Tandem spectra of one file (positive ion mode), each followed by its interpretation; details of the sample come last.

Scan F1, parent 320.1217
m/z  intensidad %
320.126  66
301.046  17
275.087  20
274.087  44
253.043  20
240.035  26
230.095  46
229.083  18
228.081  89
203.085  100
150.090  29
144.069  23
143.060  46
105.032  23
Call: Likely metal adduct ion. tR 7.9 min.

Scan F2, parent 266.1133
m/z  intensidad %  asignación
248.107  12  C17H14NO+ loss of H2O
220.112  16  C16H14N+ loss of CH2O2
202.082  7
193.101  8  C15H13+ loss of C2H3NO2
192.093  7
191.085  9  C15H11+ loss of C2H5NO2
176.053  6
175.063  25
121.083  14
120.080  100  C8H10N+ loss of C9H6O2
115.053  9  C9H7+ loss of C8H9NO2
104.048  9  C7H6N+ loss of C10H10O2
103.053  35  C8H7+ loss of C9H9NO2
95.086  6  C7H11+ loss of C10H5NO2
Call: Tentative composition C17H16NO2+. A better scan would help confirm this. tR 8.0 min.

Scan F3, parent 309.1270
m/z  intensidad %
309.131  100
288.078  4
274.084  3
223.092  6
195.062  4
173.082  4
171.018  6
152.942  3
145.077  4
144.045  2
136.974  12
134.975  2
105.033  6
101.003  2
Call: Formula: undetermined. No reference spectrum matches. tR 8.2 min.

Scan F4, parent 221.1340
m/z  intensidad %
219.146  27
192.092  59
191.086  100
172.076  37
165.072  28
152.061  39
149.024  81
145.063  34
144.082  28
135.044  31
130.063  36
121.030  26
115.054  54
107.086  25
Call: Losses from the precursor: C4H8 to 165.072. Low-mass fragments fit 107.086 C8H11+. Formula: undetermined. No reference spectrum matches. tR 8.4 min.

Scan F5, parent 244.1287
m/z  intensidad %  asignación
198.127  91  C14H16N+ loss of CH2O2
183.102  40
182.097  24  C13H12N+ loss of C2H6O2
172.113  24  C12H14N+ loss of C3H4O2
171.117  100  C13H15+ loss of C2H3NO2
170.097  91  C12H12N+ loss of C3H6O2
168.080  33  C12H10N+ loss of C3H8O2
157.100  50  C12H13+ loss of C3H5NO2
156.092  96
143.085  85  C11H11+ loss of C4H7NO2
130.074  18
129.068  21  C10H9+ loss of C5H9NO2
128.061  38
120.080  28  C8H10N+ loss of C7H8O2
Call: Likely formula C15H17NO2 ([M+H]+, ion C15H18NO2+). tR 8.4 min.

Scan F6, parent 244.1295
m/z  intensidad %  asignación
244.133  23  precursor
198.128  94  C14H16N+ loss of CH2O2
183.103  41
172.113  24
171.117  92  C13H15+ loss of C2H3NO2
170.096  100  C12H12N+ loss of C3H6O2
168.081  32  C12H10N+ loss of C3H8O2
157.099  32  C12H13+ loss of C3H5NO2
156.093  69
144.090  26
143.084  70  C11H11+ loss of C4H7NO2
141.069  27  C11H9+ loss of C4H9NO2
129.068  25  C10H9+ loss of C5H9NO2
128.062  25
Call: Likely formula C15H17NO2 ([M+H]+, ion C15H18NO2+). tR 8.5 min.

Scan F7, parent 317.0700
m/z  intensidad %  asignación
317.073  70  precursor
274.123  8
271.087  9  C18H11N2O+ loss of CH2S
246.092  9  C17H12NO+ loss of C2HNS
240.033  13
239.027  100  C13H7N2OS+ loss of C6H6
211.034  9
203.086  13  C16H11+ loss of C3H2N2OS
195.054  15  C12H7N2O+ loss of C7H6S
180.987  7
172.020  14  C10H6NS+ loss of C9H7NO
158.979  16
120.083  8
101.001  7
Call: Tentative composition C19H13N2OS+. Another ion of the same compound would help confirm this. tR 8.5 min.

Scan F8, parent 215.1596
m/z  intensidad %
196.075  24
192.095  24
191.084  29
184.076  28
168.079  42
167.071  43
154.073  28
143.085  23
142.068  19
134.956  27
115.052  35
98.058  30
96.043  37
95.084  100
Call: Formula: undetermined. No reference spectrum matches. tR 8.7 min.

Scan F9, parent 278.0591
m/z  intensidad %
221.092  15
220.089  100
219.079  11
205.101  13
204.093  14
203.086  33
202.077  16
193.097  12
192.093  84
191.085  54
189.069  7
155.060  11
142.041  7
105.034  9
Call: Ranked ion formulas (unconfirmed): C17H12NOS+ (74% of fragment height). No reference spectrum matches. tR 8.7 min.

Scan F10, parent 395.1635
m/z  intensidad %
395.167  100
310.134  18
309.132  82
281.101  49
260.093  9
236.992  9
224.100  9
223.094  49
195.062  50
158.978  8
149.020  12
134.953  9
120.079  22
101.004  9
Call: Ranked ion formulas (unconfirmed): C16H31N2O5S2+ (89% of fragment height). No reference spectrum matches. tR 8.7 min.

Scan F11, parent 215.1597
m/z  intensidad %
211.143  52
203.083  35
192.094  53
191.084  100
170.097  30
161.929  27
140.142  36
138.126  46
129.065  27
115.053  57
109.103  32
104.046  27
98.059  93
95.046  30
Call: Low-mass fragments fit 140.142 C9H18N+. Formula: undetermined. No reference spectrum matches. tR 8.7 min.

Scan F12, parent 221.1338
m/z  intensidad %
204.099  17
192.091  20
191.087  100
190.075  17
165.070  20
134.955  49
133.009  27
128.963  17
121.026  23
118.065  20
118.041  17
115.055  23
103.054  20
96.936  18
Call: Formula: undetermined. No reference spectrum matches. tR 8.8 min.

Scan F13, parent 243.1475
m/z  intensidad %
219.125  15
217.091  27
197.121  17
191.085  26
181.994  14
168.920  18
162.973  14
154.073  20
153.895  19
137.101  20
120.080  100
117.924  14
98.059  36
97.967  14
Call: Tentative composition C15H19N2O+. A better scan would help confirm this. Much of the strong signal is not assigned to this ion. tR 8.8 min.

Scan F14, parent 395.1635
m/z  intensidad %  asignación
395.168  100  precursor
310.135  3
309.131  18
295.114  2
282.100  1
281.100  10
254.247  6
236.992  1
224.098  1
223.094  10
195.063  13
158.982  1
149.023  2  C8H5O3+
109.024  1  C4H6NaO2+
Call: Likely formula C18H28O8 ([M+Na]+, ion C18H28NaO8+). Likely class: Carboxylic acids and derivatives. tR 8.9 min.
Structure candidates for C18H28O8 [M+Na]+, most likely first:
  CC1CCCC(=O)OC(C)CC(=O)OC(C)CC(=O)OC(C)CC(=O)O1 (in silico) (0.15)
  none of these (0.85)

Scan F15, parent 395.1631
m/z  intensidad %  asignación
395.167  100  precursor
310.134  4
309.131  23
282.101  2
281.100  12
254.248  1
224.100  1
223.094  15
209.079  1
196.065  1
195.063  15
175.034  1
137.057  1  C6H10NaO2+
109.026  1
Call: Likely formula C18H28O8 ([M+Na]+, ion C18H28NaO8+). Likely class: Carboxylic acids and derivatives. tR 8.9 min.
Structure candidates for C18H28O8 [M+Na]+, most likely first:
  CC1CCCC(=O)OC(C)CC(=O)OC(C)CC(=O)OC(C)CC(=O)O1 (in silico) (0.15)
  none of these (0.85)

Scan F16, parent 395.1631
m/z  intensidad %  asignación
395.167  100  precursor
310.134  2
309.131  24
282.104  2
281.100  11
254.247  1
224.098  2
223.094  12
196.067  1
195.063  14
109.025  1  C4H6NaO2+
Call: Likely formula C18H28O8 ([M+Na]+, ion C18H28NaO8+). Likely class: Carboxylic acids and derivatives. tR 8.9 min.
Structure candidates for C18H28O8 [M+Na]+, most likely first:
  CC1CCCC(=O)OC(C)CC(=O)OC(C)CC(=O)OC(C)CC(=O)O1 (in silico) (0.15)
  none of these (0.85)

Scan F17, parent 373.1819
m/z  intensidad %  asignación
183.101  6  C10H15O3+ loss of C8H14O5
175.035  2
173.081  14  C8H13O4+
171.115  4
156.073  5
155.069  34  C8H11O3+
135.026  3
115.075  27  C6H11O2+
111.043  4
98.068  6
97.063  100  C6H9O+
Call: Likely formula C18H28O8 ([M+H]+, ion C18H29O8+). Another ion of the same compound would help confirm this. tR 8.9 min.

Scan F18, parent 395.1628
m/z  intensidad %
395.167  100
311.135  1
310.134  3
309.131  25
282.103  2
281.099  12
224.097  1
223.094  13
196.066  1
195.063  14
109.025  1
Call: Likely formula C18H28O8 ([M+Na]+, ion C18H28NaO8+). Likely class: Carboxylic acids and derivatives. tR 9.0 min.
Structure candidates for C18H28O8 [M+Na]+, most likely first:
  CC1CCCC(=O)OC(C)CC(=O)OC(C)CC(=O)OC(C)CC(=O)O1 (in silico) (0.15)
  none of these (0.85)

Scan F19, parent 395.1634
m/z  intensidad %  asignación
395.167  100  precursor
311.141  1
310.135  2
309.131  20
283.103  1
282.104  1
281.100  10
224.097  1
223.094  12
196.066  1
195.063  14
175.033  1
149.023  1  C8H5O3+
109.024  1  C4H6NaO2+
Call: Likely formula C18H28O8 ([M+Na]+, ion C18H28NaO8+). Likely class: Carboxylic acids and derivatives. tR 9.0 min.
Structure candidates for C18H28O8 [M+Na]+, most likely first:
  CC1CCCC(=O)OC(C)CC(=O)OC(C)CC(=O)OC(C)CC(=O)O1 (in silico) (0.15)
  none of these (0.85)

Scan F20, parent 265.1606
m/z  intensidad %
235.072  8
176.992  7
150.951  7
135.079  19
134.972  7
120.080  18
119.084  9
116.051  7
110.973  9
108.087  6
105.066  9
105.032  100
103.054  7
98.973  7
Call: Ranked ion formulas (unconfirmed): C12H25O6+ (35% of fragment height). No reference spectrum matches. tR 9.0 min.

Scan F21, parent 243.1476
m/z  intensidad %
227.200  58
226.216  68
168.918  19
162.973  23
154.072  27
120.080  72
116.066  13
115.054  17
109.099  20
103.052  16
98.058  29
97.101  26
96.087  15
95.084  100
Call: Composition C15H19N2O+; not identified further. A better scan would help confirm this. Much of the strong signal is not assigned to this ion. tR 9.4 min.

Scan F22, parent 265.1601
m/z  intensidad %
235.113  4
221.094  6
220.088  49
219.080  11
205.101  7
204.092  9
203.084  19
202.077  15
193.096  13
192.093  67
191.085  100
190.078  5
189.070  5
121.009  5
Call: Ranked ion formulas (unconfirmed): C19H21O+ (75% of fragment height). Under C19H21O+: main product ions: 235.113 C17H15O+, 205.101 C16H13+, 203.084 C16H11+, 191.085 C15H11+. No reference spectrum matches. tR 9.5 min.

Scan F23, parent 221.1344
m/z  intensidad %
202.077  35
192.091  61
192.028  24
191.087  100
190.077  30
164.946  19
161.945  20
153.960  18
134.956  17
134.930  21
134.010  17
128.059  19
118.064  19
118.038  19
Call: Formula: undetermined. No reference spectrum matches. tR 10.0 min.

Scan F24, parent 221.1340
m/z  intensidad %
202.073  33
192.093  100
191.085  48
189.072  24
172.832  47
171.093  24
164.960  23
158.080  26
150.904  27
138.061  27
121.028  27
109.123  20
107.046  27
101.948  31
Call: Formula: undetermined. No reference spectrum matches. tR 10.4 min.

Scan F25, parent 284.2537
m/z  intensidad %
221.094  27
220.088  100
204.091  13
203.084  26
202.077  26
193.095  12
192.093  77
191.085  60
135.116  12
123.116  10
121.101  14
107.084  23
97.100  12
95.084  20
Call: Low-mass fragments fit 97.100 C7H13+. Formula: undetermined. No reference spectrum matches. tR 10.5 min.

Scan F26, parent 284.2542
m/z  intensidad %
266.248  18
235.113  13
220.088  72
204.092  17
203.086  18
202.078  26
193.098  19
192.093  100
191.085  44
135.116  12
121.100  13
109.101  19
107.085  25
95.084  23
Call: Formula: undetermined. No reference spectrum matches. tR 10.6 min.

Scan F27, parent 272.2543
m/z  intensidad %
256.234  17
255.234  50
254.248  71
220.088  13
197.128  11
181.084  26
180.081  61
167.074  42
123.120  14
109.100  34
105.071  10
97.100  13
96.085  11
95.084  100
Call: Tentative composition C16H34NO2+. A better scan would help confirm this. tR 10.7 min.

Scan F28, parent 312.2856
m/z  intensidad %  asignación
295.264  28  C19H35O2+ loss of NH3
294.279  45  C19H36NO+ loss of H2O
233.225  17  C17H29+ loss of C2H9NO2
180.035  10
151.146  12  C11H19+ loss of C8H19NO2
149.130  19  C11H17+ loss of C8H21NO2
135.117  38  C10H15+ loss of C9H23NO2
121.100  100  C9H13+ loss of C10H25NO2
112.074  14  C6H10NO+
109.101  31  C8H13+
107.085  47  C8H11+
97.099  29  C7H13+
96.086  10
95.084  83  C7H11+
Call: Tentatively the lipid NAE 17:1 (C19H37NO2, [M+H]+). A better scan would help confirm this. tR 11.7 min.

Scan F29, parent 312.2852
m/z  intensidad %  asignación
312.288  32  precursor
296.268  15
295.265  55  C19H35O2+ loss of NH3
294.279  49  C19H36NO+ loss of H2O
149.133  25  C11H17+ loss of C8H21NO2
135.116  49  C10H15+ loss of C9H23NO2
125.095  14  C8H13O+ loss of C11H25NO
121.101  44  C9H13+ loss of C10H25NO2
109.100  33  C8H13+
107.084  33  C8H11+
98.058  20  C5H8NO+
97.100  48  C7H13+
97.064  10  C6H9O+
95.084  100  C7H11+
Call: Tentatively the lipid NAE 17:1 (C19H37NO2, [M+H]+). A better scan would help confirm this. tR 11.8 min.

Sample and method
Sample origin: Photorhabdus or Xenorhabdus
Instrument: impact
Preparation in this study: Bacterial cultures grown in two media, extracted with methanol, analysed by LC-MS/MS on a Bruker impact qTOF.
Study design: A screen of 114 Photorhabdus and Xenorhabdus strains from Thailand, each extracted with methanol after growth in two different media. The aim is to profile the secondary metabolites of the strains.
Sample metadata: extract: methanol; material: bacterial culture extract; method: Bruker impact qTOF LC-MS/MS
Study: PhotoXeno Thai screen
Tags: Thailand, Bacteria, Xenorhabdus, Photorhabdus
